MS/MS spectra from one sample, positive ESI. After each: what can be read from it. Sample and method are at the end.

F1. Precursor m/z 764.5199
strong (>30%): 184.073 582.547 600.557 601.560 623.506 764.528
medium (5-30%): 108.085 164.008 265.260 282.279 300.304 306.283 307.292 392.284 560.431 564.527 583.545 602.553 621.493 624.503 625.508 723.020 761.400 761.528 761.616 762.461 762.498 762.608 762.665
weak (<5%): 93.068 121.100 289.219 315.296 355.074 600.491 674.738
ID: Best ion formula, uncertain: C43H75NO8P+. Likely class: Glycerophospholipids. Retention time: 10.9 min.
Fragment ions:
- 121.100 = C9H13+
- 184.073 = C5H15NO4P+
- 282.279 = C18H36NO+
- 560.431 = C34H58NO5+
- 583.545 = C40H71O2+
- 764.528 = precursor

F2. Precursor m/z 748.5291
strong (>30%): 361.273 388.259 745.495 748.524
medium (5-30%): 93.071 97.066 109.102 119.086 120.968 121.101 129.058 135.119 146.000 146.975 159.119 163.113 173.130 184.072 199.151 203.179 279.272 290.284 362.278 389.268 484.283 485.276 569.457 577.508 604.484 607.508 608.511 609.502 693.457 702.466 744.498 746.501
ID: Best ion formula, uncertain: C43H75NO7P+. Retention time: 11.0 min.
Fragment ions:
- 120.968 = C2H2O4P+
- 121.101 = C9H13+
- 146.000 = C4H5NO3P+
- 184.072 = C5H15NO4P+
- 203.179 = C15H23+
- 290.284 = C20H36N+
- 361.273 = C23H37O3+
- 388.259 = C20H39NO4P+
- 389.268 = C24H37O4+
- 484.283 = C25H43NO6P+
- 604.484 = C37H67NO3P+
- 607.508 = C41H67O3+
- 748.524 = precursor

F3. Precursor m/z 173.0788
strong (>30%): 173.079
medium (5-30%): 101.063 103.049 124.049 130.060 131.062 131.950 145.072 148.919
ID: Fragments with one fitting formula: 103.049 C3H7N2O2+. Formula: undetermined. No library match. Retention time: 11.1 min.

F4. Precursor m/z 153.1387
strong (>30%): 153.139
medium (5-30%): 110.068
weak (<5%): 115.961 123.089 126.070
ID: Best ion formula, uncertain: C9H17N2+. Retention time: 10.9 min.

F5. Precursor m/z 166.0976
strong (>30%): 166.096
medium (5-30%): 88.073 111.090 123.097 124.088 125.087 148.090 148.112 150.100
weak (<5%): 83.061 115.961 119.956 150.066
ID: Best ion formula, uncertain: C8H12N3O+. The call may need more than this one scan. Retention time: 11.2 min.

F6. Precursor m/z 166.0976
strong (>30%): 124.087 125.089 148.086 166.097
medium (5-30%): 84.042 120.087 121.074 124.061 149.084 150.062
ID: Neutral losses: H2O to 148.086, C2H2O to 124.087. Fragments with one fitting formula: 148.086 C8H10N3+. Formula: undetermined. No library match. Retention time: 11.1 min.

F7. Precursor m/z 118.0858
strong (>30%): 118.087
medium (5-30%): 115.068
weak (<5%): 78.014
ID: Best ion formula, uncertain: C5H12NO2+. This scan alone may not settle the call. Retention time: 10.8 min.

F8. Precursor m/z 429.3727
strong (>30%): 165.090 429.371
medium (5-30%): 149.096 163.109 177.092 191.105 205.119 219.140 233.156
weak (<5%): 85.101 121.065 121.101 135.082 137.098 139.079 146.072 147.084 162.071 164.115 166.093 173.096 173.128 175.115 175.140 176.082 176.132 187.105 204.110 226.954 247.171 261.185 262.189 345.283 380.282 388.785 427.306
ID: Composition C29H49O2+; not identified further. This scan alone may not settle the call. Retention time: 11.2 min.
Fragment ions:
- 85.101 = C6H13+
- 121.065 = C8H9O+
- 121.101 = C9H13+
- 149.096 = C10H13O+
- 165.090 = C10H13O2+
- 173.096 = C12H13O+
- 191.105 = C12H15O2+
- 261.185 = C17H25O2+
- 429.371 = precursor

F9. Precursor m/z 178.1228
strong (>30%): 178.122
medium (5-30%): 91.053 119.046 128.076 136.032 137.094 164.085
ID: Best ion formula, uncertain: C11H16NO+. Retention time: 11.1 min.

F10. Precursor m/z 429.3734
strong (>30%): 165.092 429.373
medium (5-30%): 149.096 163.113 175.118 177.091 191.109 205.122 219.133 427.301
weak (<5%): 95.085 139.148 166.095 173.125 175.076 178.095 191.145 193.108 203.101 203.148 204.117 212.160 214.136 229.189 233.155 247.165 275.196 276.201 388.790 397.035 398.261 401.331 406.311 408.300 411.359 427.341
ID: Composition C29H49O2+; not identified further. Retention time: 11.2 min.

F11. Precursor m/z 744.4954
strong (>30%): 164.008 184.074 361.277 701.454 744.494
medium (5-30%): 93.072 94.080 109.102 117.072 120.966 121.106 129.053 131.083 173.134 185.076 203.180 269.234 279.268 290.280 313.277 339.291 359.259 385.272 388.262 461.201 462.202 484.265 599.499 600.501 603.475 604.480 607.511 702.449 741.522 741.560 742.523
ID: Neutral losses: C3H6 to 702.449, C2H8NO4P to 603.475. Formula: undetermined. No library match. Retention time: 11.0 min.

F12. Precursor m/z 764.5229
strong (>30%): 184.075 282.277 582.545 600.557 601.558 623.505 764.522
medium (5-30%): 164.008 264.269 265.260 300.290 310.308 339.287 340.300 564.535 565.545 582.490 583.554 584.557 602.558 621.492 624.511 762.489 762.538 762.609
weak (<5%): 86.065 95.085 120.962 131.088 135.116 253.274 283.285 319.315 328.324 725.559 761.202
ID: Best ion formula, uncertain: C43H75NO8P+. Retention time: 10.8 min.
Fragment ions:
- 95.085 = C7H11+
- 135.116 = C10H15+
- 184.075 = C12H10NO+
- 264.269 = C18H34N+
- 282.277 = C18H36NO+
- 300.290 = C18H38NO2+
- 310.308 = C20H40NO+
- 339.287 = C21H39O3+
- 340.300 = C24H38N+
- 564.535 = C36H70NO3+
- 602.558 = C40H74O3+•
- 623.505 = C41H67O4+
- 764.522 = precursor

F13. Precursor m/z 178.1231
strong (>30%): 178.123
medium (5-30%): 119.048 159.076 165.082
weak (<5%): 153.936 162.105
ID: Best ion formula, uncertain: C11H16NO+. Retention time: 11.1 min.
Fragment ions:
- 119.048 = C8H7O+
- 178.123 = precursor

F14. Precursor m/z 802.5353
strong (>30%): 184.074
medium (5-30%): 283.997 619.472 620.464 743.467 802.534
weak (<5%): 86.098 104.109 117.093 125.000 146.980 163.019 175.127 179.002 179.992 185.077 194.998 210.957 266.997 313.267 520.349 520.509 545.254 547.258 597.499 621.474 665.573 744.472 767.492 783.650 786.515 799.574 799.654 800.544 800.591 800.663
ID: Best ion formula, uncertain: C44H78NNaO8P+. Retention time: 11.1 min.
Fragment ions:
- 146.980 = C2H5NaO4P+
- 619.472 = C41H63O4+
- 802.534 = precursor

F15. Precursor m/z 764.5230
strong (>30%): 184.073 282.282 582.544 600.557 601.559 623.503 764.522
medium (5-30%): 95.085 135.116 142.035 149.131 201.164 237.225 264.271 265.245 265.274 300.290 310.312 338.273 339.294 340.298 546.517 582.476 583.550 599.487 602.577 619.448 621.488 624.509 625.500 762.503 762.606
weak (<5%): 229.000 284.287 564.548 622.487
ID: Best ion formula, uncertain: C43H75NO8P+. Retention time: 10.9 min.
Fragment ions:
- 95.085 = C7H11+
- 135.116 = C10H15+
- 149.131 = C11H17+
- 184.073 = C5H15NO4P+
- 201.164 = C15H21+
- 300.290 = C18H38NO2+
- 340.298 = C24H38N+
- 564.548 = C40H70N+
- 619.448 = C37H64O5P+
- 621.488 = C41H65O4+
- 623.503 = C41H67O4+
- 764.522 = precursor

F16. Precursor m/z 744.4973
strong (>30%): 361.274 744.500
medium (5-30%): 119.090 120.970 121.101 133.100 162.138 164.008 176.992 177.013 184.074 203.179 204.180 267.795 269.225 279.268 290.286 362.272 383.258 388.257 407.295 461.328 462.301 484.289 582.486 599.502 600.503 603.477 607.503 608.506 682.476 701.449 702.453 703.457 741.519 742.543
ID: Neutral losses: C2H8NO4P to 603.477. Fragments with one fitting formula: 133.100 C10H13+, 121.101 C9H13+. Formula: undetermined. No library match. Retention time: 11.0 min.

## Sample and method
Organism or sample type: Mus musculus
Instrument: Bruker impact HD (Q-TOF)
Study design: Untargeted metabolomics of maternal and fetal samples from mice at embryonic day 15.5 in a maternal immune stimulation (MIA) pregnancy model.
Time: embryonic day 15.5
Project: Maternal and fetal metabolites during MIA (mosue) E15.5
